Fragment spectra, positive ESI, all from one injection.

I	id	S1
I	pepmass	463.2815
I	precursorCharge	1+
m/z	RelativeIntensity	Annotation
67.054	135	C5H7+
69.070	126	C5H9+
81.070	189	C6H9+
83.085	97	C6H11+
95.085	188	C7H11+
97.101	61	C7H13+
98.984	118	H4O4P+
109.101	106	C8H13+
119.085	58	C9H11+
123.117	56	C9H15+
127.015	127	C2H8O4P+
145.097	57
155.010	112	C3H8O5P+
183.042	244	C5H12O5P+
201.052	55	C5H14O6P+
337.273	999	C21H37O3+
338.277	131
463.281	157	precursor
END
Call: [M+H]+ of C23H43O7P; a weak lead is CCCCCC=CCC=CCCCCCCCC(=O)OCC(O)COP(=O)(O)OCC or something close to it. Likely class: Glycerophospholipids. Estimated probability 0.59. Retention 6.8 min.
Possible structures for C23H43O7P [M+H]+ (probability): 59% CCCCCC=CCC=CCCCCCCCC(=O)OCC(O)COP(=O)(O)OCC | 3% CCCCCC=CCC=CCCCCCCCC(=O)OC(CO)COP(=O)(O)OCC (in silico) | 38% not listed

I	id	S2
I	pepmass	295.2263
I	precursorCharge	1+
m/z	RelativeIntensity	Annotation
67.054	204	C5H7+
69.070	212	C5H9+
79.054	159	C6H7+
81.033	156	C5H5O+
81.070	232	C6H9+
93.070	270	C7H9+
95.049	216	C6H7O+
95.085	128	C7H11+
105.070	126	C8H9+
107.085	201	C8H11+
109.101	115	C8H13+
121.101	106	C9H13+
133.101	154	C10H13+
135.117	122	C10H15+
147.117	135	C11H15+
151.112	452	C10H15O+
161.132	183	C12H17+
277.216	999	C18H29O2+
END
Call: Tentatively the lipid FA 18:3;O (C18H30O3, [M+H]+). Estimated probability 0.56. Retention 6.8 min.

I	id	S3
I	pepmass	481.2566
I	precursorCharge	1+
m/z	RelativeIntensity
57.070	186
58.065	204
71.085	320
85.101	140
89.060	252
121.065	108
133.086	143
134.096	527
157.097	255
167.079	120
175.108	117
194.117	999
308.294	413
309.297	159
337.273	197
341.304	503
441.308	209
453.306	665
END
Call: Low-mass fragments fit 157.097 C7H13N2O2+, 134.096 C9H12N+, 133.086 C6H13O3+, 121.065 C8H9O+, 89.060 C4H9O2+, 85.101 C6H13+, 71.085 C5H11+, 58.065 C3H8N+, 57.070 C4H9+. Retention 6.9 min.

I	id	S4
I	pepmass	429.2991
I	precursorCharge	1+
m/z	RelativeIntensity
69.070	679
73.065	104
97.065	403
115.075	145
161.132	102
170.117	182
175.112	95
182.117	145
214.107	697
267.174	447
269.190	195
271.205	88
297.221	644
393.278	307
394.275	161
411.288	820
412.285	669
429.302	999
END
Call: Neutral losses: H2O to 411.288, 2 H2O to 393.278. Low-mass fragments fit 170.117 C9H16NO2+, 161.132 C12H17+, 115.075 C6H11O2+, 97.065 C6H9O+, 73.065 C4H9O+, 69.070 C5H9+. Retention 7.0 min.

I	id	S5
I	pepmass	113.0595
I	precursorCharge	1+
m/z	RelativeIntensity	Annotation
67.054	36	C5H7+
69.034	618	C4H5O+
69.070	39	C5H9+
70.029	44
70.065	32
79.054	57
96.008	25
96.081	84
97.065	25
113.060	999	precursor
END
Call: Tentatively (Hydroxyethyl)methacrylate, C=C(C)C(=O)OCCO (C6H10O3, [M+H-H2O]+). Estimated probability 0.67. Retention 6.8 min.
Possible structures for C6H10O3 [M+H-H2O]+ (probability): 67% (Hydroxyethyl)methacrylate, C=C(C)C(=O)OCCO | 33% not listed

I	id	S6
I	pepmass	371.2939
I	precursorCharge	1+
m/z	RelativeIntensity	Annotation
69.070	367	C5H9+
81.070	590	C6H9+
95.085	708	C7H11+
97.101	791	C7H13+
101.060	404	C5H9O2+
107.085	410	C8H11+
109.101	543	C8H13+
111.044	452	C6H7O2+
121.101	441	C9H13+
123.117	374	C9H15+
129.054	726
133.101	348	C10H13+
135.117	422	C10H15+
147.065	999
147.116	401	C11H15+
149.132	349	C11H17+
161.132	350	C12H17+
371.294	962	precursor
END
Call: Ion formula C25H39O2+; adduct and structure open. Estimated probability 1.00. Retention 6.8 min.

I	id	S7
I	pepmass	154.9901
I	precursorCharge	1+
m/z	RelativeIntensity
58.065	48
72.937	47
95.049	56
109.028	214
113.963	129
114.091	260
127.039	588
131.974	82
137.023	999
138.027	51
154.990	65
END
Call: Likely iron adduct ion: FeC4H7N2O+. This scan alone may not settle the call. Estimated probability 0.91. Retention 7.0 min.

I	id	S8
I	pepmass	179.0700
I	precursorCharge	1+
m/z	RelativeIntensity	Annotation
56.965	57
57.034	89	C3H5O+
67.054	87	C5H7+
79.054	86	C6H7+
81.070	116	C6H9+
91.054	99	C7H7+
95.049	339	C6H7O+
95.085	100	C7H11+
105.070	241	C8H9+
119.049	183	C8H7O+
120.044	98
133.065	262	C9H9O+
135.044	61	C8H7O2+
137.060	88	C8H9O2+
151.075	68	C9H11O2+
161.059	412	C10H9O2+
161.132	59
179.070	999	precursor
END
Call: Ion C10H11O3+, likely [M+H]+ of C10H10O3; structure open. Estimated probability 0.86. Retention 6.7 min.

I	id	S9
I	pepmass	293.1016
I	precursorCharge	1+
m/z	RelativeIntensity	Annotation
79.055	50
81.034	69
81.071	98
83.086	66
95.049	92	C6H7O+
95.085	52	C7H11+
109.065	290	C7H9O+
137.060	454	C8H9O2+
165.127	224
201.091	62	C13H13O2+
213.091	53	C14H13O2+
229.086	204	C14H13O3+
237.112	131	C13H17O4+
239.070	63	C15H11O3+
257.080	999	C15H13O4+
258.084	75
275.091	363	C15H15O5+
275.200	144
END
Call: Tentatively Altenuene, COc1cc(O)c2c(c1)C1=CC(O)C(O)CC1(C)OC2=O (C15H16O6, [M+H]+). Estimated probability 0.54. Retention 6.8 min.
Possible structures for C15H16O6 [M+H]+ (probability): 54% Altenuene, COc1cc(O)c2c(c1)C1=CC(O)C(O)CC1(C)OC2=O | 46% not listed

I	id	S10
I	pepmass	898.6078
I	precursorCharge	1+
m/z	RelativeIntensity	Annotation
71.085	304	C5H11+
85.101	208	C6H13+
87.044	365	C4H7O2+
89.060	999	C4H9O2+
121.065	105	C8H9O+
130.086	55
131.070	122	C6H11O3+
133.086	672	C6H13O3+
147.080	79	C10H11O+
149.096	46	C10H13O+
165.091	56	C10H13O2+
175.096	88	C8H15O4+
177.112	207	C8H17O4+
221.138	44	C10H21O5+
247.205	219	C17H27O+
291.231	234	C19H31O2+
898.607	95	precursor
END
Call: [M+NH4]+ of C45H84O16; a weak lead is CCCCCCCCCc1ccc(OCCOCCOCCOCCOCCOCCOCCOCCOCCOCCOCCOCCOCCOCCOCCO)cc1 or something close to it. Estimated probability 0.52. Retention 7.0 min.
Possible structures for C45H84O16 [M+NH4]+ (probability): 39% CCCCCCCCCc1ccc(OCCOCCOCCOCCOCCOCCOCCOCCOCCOCCOCCOCCOCCOCCOCCO)cc1 | 4% CCC(C)CCC(CC)c1ccc(OCCOCCOCCOCCOCCOCCOCCOCCOCCOCCOCCOCCOCCOCCOCCO)cc1 | 57% not listed

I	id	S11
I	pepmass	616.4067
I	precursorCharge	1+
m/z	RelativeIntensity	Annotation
81.070	85	C6H9+
82.065	87	C5H8N+
83.085	61	C6H11+
94.065	116	C6H8N+
95.085	67	C7H11+
120.081	65	C8H10N+
126.091	201	C7H12NO+
138.091	999	C8H12NO+
156.102	202	C8H14NO2+
280.263	101	C18H34NO+
372.326	67	C25H42NO+
388.320	216	C25H42NO2+
400.320	92
418.331	183	C26H44NO3+
436.341	568	C26H46NO4+
437.344	98
588.376	52
598.393	50	C32H56NO9+
END
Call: Ion C32H58NO10+, likely [M+H]+ of C32H57NO10; structure open. Estimated probability 0.89. Retention 6.7 min.

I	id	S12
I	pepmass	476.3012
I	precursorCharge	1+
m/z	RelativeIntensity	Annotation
69.070	95	C5H9+
135.080	240	C9H11O+
173.096	112	C12H13O+
179.106	73	C11H15O2+
191.106	999	C12H15O2+ from *C(C)(C)c1ccc(OCC2CO2)cc1
192.110	77
303.231	74	C20H31O2+
309.206	79	C18H29O4+ from *C(C)(C)c1ccc(OCC(O)COCCOCCCC)cc1
323.164	44
END
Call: Likely CCCCOCCOCC(O)COc1ccc(C(C)(C)c2ccc(OCC3CO3)cc2)cc1 (C27H38O6, [M+NH4]+). Likely class: Benzene and substituted derivatives. Estimated probability 0.76. Retention 6.9 min.
Possible structures for C27H38O6 [M+NH4]+ (probability): 76% CCCCOCCOCC(O)COc1ccc(C(C)(C)c2ccc(OCC3CO3)cc2)cc1 | 24% not listed

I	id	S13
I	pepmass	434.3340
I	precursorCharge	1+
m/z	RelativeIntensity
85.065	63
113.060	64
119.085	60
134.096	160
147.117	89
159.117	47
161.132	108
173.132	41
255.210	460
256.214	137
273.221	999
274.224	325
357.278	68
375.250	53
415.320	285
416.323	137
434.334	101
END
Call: Low-mass fragments fit 161.132 C12H17+, 147.117 C11H15+, 134.096 C9H12N+, 119.085 C9H11+, 113.060 C6H9O2+, 85.065 C5H9O+. Retention 6.9 min.

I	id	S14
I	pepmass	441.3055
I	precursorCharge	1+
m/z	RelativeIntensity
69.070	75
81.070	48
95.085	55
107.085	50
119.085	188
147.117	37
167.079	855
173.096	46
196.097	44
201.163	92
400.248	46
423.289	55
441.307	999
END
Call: Low-mass fragments fit 119.085 C9H11+, 107.085 C8H11+, 95.085 C7H11+, 81.070 C6H9+, 69.070 C5H9+. Retention 6.8 min.

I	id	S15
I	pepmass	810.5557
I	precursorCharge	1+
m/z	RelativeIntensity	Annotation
57.070	145	C4H9+
71.085	361	C5H11+
85.101	219	C6H13+
87.044	306	C4H7O2+
89.060	999	C4H9O2+
121.065	89	C8H9O+
130.086	64
131.070	118	C6H11O3+
133.086	695	C6H13O3+
147.080	80	C10H11O+
149.096	45	C10H13O+
165.091	56	C10H13O2+
175.096	73	C8H15O4+
177.112	212	C8H17O4+
221.138	43	C10H21O5+
247.205	206	C17H27O+
291.231	248	C19H31O2+
810.555	69	precursor
END
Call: [M+NH4]+ of C41H76O14; a weak lead is CCCCCCCCCc1ccc(OCCOCCOCCOCCOCCOCCOCCOCCOCCOCCOCCOCCOCCO)cc1 or something close to it. Estimated probability 0.52. Retention 7.0 min.
Possible structures for C41H76O14 [M+NH4]+ (probability): 23% CCCCCCCCCc1ccc(OCCOCCOCCOCCOCCOCCOCCOCCOCCOCCOCCOCCOCCO)cc1 | 5% CCCCCCC(C)(C)c1ccc(OCCOCCOCCOCCOCCOCCOCCOCCOCCOCCOCCOCCOCCO)cc1 | 5% CCC(C)CCC(CC)c1ccc(OCCOCCOCCOCCOCCOCCOCCOCCOCCOCCOCCOCCOCCO)cc1 | 3% CCCCCC(C)(CC)c1ccc(OCCOCCOCCOCCOCCOCCOCCOCCOCCOCCOCCOCCOCCO)cc1 | 64% not listed

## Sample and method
Organism: Alternaria
Instrument: Q Exactive
This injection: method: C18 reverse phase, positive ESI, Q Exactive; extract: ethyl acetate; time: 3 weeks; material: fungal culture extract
Study: Chemical and Genetic Fungal Diversity
Keywords: LCMS, ALTERNARIA
